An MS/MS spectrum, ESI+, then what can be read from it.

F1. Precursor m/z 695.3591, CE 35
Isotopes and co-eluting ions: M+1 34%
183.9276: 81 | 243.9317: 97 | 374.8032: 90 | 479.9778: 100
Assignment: Best ion formula, uncertain: C35H57N2O8P2+. This ion alone may not settle the call. Some main peaks are unassigned, so the spectrum may be mixed. Observed at 9.8 min.

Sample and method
Organism: Homo sapiens
Mass spectrometer: Thermo Orbitrap Fusion Lumos Tribrid
This injection: material: pre-infusion CD19 CAR-T cells; method: reversed-phase positive mode; clinical group: leukemia; outcome: Short term responders; sample source: CAR-T cells
Title: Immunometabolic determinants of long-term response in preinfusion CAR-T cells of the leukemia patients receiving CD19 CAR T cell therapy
